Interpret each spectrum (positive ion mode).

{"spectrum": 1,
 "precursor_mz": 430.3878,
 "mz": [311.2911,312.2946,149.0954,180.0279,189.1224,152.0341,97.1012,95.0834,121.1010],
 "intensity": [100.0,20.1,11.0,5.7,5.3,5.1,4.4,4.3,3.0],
 "ann": ["C20H39O2+","","C10H13O+","","","","C7H13+","",""]}
Call: Ion formula probably C25H52NO4+. Confidence 0.52. Retention time: 501 s.

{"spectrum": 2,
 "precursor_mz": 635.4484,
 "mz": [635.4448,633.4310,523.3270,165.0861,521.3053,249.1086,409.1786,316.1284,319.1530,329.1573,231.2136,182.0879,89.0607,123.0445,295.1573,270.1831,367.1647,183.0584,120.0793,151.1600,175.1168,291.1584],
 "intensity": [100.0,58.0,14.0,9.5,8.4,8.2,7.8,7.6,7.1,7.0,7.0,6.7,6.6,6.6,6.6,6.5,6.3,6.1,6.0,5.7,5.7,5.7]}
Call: Low-mass fragments fit 123.0445 C7H7O2+. Retention time: 616 s.

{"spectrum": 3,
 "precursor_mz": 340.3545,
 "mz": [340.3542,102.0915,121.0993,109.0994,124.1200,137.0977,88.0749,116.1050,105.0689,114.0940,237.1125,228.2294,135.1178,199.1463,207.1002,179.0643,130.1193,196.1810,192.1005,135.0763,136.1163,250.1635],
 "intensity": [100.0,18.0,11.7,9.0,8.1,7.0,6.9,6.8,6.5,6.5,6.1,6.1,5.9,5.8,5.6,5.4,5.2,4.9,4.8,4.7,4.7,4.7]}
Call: Ion formula probably C22H46NO+. The call may need more than this one scan. Retention time: 638 s.

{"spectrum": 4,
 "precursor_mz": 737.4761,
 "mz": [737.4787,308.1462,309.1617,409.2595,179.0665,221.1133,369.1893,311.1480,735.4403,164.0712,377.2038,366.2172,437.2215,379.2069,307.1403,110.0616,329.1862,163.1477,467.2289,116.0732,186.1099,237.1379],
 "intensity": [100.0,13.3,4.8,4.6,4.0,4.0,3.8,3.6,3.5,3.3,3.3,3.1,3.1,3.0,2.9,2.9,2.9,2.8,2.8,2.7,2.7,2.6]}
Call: Low-mass fragments fit 163.1477 C12H19+. Retention time: 669 s.

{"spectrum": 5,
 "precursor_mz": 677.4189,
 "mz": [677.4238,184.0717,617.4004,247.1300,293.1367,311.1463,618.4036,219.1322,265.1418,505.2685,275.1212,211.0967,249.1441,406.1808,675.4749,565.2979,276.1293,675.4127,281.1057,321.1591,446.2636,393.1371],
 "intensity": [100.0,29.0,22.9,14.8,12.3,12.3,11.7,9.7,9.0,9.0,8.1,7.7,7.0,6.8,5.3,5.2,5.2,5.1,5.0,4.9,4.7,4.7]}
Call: Losses from the precursor: C2H4O2 to 617.4004. Retention time: 563 s.

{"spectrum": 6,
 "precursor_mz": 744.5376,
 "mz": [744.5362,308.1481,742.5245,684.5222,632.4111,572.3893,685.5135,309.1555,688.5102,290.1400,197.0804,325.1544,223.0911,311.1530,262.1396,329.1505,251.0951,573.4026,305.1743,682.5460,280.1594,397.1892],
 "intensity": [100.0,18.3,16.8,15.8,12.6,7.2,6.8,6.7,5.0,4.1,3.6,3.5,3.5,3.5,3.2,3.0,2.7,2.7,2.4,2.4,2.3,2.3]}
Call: Losses from the precursor: C2H4O2 to 684.5222. Retention time: 669 s.

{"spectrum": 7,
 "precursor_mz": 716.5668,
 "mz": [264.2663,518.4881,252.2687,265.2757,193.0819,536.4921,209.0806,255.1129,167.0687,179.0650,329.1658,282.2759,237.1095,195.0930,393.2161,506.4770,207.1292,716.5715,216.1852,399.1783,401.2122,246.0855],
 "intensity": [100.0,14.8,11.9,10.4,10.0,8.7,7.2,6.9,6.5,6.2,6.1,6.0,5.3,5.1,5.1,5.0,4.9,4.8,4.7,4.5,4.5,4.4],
 "ann": ["C18H34N+","C34H64NO2+","C17H34N+","","","","C11H13O4+","","C9H11O3+","","","C18H36NO+","C13H17O4+","","","","","C40H78NO9+ (precursor)","","","",""]}
Call: Ion formula probably C40H78NO9+. Class: Sphingolipids. Confidence 0.80. Retention time: 633 s.

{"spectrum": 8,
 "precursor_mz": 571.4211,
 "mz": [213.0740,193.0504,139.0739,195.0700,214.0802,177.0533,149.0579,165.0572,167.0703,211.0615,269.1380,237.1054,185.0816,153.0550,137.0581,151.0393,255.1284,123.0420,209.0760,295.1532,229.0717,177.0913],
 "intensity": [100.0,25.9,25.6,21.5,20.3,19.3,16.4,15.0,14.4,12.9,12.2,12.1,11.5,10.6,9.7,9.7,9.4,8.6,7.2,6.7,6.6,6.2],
 "ann": ["C10H13O5+","","C8H11O2+","","","C10H9O3+","C9H9O2+","","C9H11O3+","","C14H21O5+","","","C8H9O3+","C8H9O2+","C8H7O3+","","","","C16H23O5+","","C11H13O2+"]}
Call: Ion formula probably C32H59O8+. Confidence 0.53. Retention time: 604 s.

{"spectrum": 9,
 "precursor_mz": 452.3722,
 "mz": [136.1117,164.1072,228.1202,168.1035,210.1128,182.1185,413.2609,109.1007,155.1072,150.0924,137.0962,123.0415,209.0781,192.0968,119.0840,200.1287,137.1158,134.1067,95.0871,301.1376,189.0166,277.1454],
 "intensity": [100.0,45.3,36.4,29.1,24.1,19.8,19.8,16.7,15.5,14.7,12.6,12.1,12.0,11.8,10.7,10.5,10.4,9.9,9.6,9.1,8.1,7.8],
 "ann": ["C9H14N+","C10H14NO+","","","C11H16NO3+","","","C8H13+","C9H15O2+","","C9H13O+","","","","C9H11+","C10H18NO3+","","","","","",""]}
Call: Ion formula probably C27H50NO4+. This scan alone may not settle the call. Confidence 0.77. Retention time: 581 s.

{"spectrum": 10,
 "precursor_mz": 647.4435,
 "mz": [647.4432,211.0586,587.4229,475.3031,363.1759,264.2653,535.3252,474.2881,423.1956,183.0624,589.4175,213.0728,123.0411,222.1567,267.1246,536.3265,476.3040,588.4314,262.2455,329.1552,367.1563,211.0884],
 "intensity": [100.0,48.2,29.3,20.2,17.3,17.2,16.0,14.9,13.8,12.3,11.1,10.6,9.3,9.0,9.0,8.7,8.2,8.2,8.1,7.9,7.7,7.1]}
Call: Losses from the precursor: C2H4O2 to 587.4229. Retention time: 671 s.

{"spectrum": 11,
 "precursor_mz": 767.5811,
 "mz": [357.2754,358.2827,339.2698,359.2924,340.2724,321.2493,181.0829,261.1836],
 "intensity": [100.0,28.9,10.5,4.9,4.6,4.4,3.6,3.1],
 "ann": ["C24H37O2+","C24H38O2+•","","C24H39O2+","","","",""]}
Call: Ion formula probably C48H79O7+. This scan alone may not settle the call. Confidence 0.81. Retention time: 576 s.
Structure candidates for C48H78O7 [M+H]+, most likely first: CC(CCC(=O)OC1CCC2(C)C(C1)CC(O)C1C2CCC2(C)C(C(C)CCC(=O)O)CCC12)C1CCC2C3C(O)CC4CC(O)CCC4(C)C3CCC12C (0.08); CC(CCC(=O)OC1CCC2(C)C(CCC3C2CC(O)C2(C)C(C(C)CCC(=O)O)CCC32)C1)C1CCC2C3CCC4CC(O)CCC4(C)C3CC(O)C12C (0.06); something else (0.86)

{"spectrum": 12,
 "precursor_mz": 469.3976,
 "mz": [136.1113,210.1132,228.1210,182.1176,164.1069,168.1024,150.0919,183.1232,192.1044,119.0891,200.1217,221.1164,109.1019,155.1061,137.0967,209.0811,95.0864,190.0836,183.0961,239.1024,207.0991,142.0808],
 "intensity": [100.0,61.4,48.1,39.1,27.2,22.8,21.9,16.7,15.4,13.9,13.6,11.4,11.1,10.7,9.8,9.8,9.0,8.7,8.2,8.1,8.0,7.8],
 "ann": ["C9H14N+","C11H16NO3+","C11H18NO4+","C10H16NO2+","C10H14NO+","C9H14NO2+","C9H12NO+","","","","","C13H17O3+","C8H13+","C9H15O2+","C9H13O+","C11H13O4+","C7H11+","","","","",""]}
Call: Ion formula probably C27H53N2O4+. Another ion of the same compound would help confirm this. Confidence 0.71. Retention time: 582 s.

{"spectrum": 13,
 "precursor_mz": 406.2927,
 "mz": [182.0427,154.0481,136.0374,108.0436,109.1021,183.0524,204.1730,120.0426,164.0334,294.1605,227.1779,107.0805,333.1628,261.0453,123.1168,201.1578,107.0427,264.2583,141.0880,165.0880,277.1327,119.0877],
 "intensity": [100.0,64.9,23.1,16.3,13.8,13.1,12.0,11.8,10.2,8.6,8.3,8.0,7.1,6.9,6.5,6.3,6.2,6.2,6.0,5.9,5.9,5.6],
 "ann": ["C8H8NO4+","C7H8NO3+","","C6H6NO+","","C8H9NO4+•","C14H22N+","","C8H6NO3+","","C17H23+","","","","C9H15+","","","","","","",""]}
Call: Ion formula probably C24H40NO4+. Confidence 0.80. Retention time: 581 s.

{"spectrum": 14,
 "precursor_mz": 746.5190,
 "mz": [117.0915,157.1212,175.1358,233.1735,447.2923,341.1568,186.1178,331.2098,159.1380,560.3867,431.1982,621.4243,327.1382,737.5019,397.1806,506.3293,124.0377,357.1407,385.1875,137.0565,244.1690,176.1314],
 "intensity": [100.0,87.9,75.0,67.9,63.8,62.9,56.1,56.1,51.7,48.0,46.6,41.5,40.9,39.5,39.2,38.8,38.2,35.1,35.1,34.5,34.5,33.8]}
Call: Low-mass fragments fit 159.1380 C9H19O2+, 117.0915 C6H13O2+. Retention time: 576 s.

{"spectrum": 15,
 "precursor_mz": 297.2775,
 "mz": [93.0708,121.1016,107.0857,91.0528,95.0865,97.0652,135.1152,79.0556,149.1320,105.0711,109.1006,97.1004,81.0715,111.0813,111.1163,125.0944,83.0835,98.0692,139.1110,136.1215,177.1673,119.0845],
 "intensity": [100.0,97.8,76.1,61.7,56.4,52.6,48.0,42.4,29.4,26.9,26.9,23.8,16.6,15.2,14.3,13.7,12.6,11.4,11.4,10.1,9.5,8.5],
 "ann": ["","C9H13+","C8H11+","C7H7+","","C6H9O+","C10H15+","","C11H17+","","C8H13+","C7H13+","","C7H11O+","C8H15+","C8H13O+","","","C9H15O+","","","C9H11+"]}
Call: Ion formula C19H37O2+; adduct and structure open. Confidence 1.00. Retention time: 513 s.

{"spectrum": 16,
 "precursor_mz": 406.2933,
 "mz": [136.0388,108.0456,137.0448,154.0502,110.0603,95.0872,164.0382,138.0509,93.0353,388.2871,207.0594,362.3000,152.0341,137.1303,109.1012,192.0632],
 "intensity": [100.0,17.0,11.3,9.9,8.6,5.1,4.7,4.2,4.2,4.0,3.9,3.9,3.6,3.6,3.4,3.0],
 "ann": ["C7H6NO2+","","","C7H8NO3+","C6H8NO+","","","","","","","","","","",""]}
Call: Likely formula C24H39NO4 ([M+H]+, ion C24H40NO4+). Confidence 0.77. Retention time: 535 s.

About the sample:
Acquired on: Orbitrap Fusion
Run type: blank
Project: UC Severity Multiomics MSV000082094
Keywords: Ulcerative Colitis, Metaproteomics, Quantitative Proteomics
Repository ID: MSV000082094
